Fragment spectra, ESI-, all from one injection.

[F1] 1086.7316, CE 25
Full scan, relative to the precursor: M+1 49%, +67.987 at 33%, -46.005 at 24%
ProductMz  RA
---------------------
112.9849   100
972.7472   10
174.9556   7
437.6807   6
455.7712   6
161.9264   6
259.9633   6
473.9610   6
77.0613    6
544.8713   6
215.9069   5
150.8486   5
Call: Ion formula C56H105NNaO17-; adduct and structure open. This ion alone may not settle the call. Retention time: 13.6 min.

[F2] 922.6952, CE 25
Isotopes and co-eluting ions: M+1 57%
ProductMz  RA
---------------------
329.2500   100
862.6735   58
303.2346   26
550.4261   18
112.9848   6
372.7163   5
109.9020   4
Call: A weak lead: PC O-44:5, C52H96NO7P, [M+HCOO]-. (p = 0.60). Retention time: 13.6 min.
Annotated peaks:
303.2346: C20H31O2-
329.2500: C22H33O2-
550.4261: C29H61NO6P-
862.6735: C51H93NO7P- (C2H4O2 lost)

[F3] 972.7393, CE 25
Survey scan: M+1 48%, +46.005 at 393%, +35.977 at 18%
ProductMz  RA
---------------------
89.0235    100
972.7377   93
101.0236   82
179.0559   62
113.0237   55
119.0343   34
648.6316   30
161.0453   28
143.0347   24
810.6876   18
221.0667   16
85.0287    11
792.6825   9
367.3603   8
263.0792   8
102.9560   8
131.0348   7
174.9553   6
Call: Ion formula C54H102NO13-; adduct and structure open. Retention time: 13.6 min.

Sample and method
Organism or sample type: Homo sapiens
Mass spectrometer: ABI Sciex 6600 TripleTOF
Strain: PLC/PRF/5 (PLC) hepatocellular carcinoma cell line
Material: Cultured cells
Genotype: wild type
This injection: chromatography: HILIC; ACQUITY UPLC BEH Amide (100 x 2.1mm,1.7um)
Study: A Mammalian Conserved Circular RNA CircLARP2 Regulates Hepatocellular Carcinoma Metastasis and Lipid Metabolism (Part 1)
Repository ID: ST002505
